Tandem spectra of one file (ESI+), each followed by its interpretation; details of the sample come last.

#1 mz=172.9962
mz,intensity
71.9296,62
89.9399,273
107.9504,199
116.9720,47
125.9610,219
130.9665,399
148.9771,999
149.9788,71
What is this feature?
Likely inorganic or metal-containing ion. (p = 0.80). It comes off at 267 s.

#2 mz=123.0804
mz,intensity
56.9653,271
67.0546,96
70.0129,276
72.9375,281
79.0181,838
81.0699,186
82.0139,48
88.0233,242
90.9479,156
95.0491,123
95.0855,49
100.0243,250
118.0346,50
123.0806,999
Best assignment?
Ion C8H11O+, likely [M+H]+ of C8H10O; structure open. It comes off at 270 s.

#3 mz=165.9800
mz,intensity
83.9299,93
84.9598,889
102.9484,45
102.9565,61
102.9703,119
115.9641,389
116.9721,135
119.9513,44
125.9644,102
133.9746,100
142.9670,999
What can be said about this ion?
Likely inorganic or metal-containing ion. (p = 0.80). It comes off at 270 s.

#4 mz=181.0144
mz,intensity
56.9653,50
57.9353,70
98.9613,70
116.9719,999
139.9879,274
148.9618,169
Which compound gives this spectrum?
Likely inorganic or metal-containing ion. (p = 0.80). It comes off at 271 s.

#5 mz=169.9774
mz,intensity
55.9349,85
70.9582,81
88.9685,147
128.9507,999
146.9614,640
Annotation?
Likely inorganic or metal-containing ion. (p = 0.80). It comes off at 272 s.

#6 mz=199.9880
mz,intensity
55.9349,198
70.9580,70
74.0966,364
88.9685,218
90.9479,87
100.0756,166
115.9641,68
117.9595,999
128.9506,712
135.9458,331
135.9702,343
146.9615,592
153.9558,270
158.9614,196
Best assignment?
Likely inorganic or metal-containing ion. (p = 0.80). It comes off at 274 s.

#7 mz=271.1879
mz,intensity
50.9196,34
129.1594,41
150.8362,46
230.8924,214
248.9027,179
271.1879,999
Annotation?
Likely inorganic or metal-containing ion. This scan alone may not settle the call. (p = 0.78). It comes off at 277 s.

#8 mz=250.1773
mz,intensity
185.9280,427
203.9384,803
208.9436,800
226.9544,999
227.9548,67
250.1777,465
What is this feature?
Likely inorganic or metal-containing ion. (p = 0.80). It comes off at 278 s.

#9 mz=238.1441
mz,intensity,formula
63.0362,51,
109.0448,51,
150.8586,67,
178.1229,999,C11H16NO+ (loss of C2H4O2)
179.1250,76,
183.0303,60,
192.9112,322,
210.9223,121,
238.1436,629,precursor
Which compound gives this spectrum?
Ion formula probably C13H20NO3+. (p = 0.63). It comes off at 279 s.

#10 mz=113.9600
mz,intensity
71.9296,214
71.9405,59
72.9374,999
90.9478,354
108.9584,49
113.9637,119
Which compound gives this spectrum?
Likely inorganic or metal-containing ion. (p = 0.80). It comes off at 280 s.

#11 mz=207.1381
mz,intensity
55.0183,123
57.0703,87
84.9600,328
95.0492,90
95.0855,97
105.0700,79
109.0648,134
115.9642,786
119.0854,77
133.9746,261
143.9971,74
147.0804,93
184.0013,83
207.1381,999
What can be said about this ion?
Ion formula probably C13H19O2+. Some main peaks are unassigned, so the spectrum may be mixed. It comes off at 281 s.

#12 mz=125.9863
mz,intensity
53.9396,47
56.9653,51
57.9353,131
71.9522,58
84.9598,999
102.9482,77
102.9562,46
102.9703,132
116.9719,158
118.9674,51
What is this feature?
Likely inorganic or metal-containing ion. (p = 0.80). It comes off at 285 s.

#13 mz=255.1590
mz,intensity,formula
57.0704,69,C4H9+ (loss of C10H14O4)
95.0855,56,C7H11+ (loss of C7H12O4)
107.0856,50,C8H11+ (loss of C6H12O4)
109.1012,193,C8H13+ (loss of C6H10O4)
135.0807,58,C9H11O+ (loss of C5H12O3)
139.0752,151,C8H11O2+ (loss of C6H12O2)
149.1333,88,C11H17+ (loss of C3H6O4)
151.1484,60,C11H19+ (loss of C3H4O4)
167.1434,75,C11H19O+ (loss of C3H4O3)
195.1378,999,C12H19O2+ (loss of C2H4O2)
196.1405,41,
207.1953,41,
213.9213,41,
231.8981,48,
What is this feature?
Ion C14H23O4+, likely [M+H]+ of C14H22O4; structure open. (p = 0.89). It comes off at 286 s.

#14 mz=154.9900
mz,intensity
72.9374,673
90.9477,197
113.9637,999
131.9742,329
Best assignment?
Likely inorganic or metal-containing ion. (p = 0.80). It comes off at 286 s.

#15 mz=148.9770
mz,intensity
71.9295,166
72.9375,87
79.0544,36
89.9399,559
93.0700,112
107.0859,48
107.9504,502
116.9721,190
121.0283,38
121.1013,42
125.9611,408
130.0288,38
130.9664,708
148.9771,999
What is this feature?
Likely inorganic or metal-containing ion. (p = 0.80). It comes off at 288 s.

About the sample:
Organism: Mus musculus
Instrument: Q Exactive
Study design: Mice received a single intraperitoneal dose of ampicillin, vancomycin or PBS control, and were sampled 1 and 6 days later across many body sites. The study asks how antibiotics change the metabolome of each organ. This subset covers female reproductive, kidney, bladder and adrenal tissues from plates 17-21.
This injection: extract: methanol-water (1:1); material: adrenal gland; method: C18 reverse phase, positive ESI, Q Exactive; sex: female
Data set: ABX 3D Mouse Plates 17-21
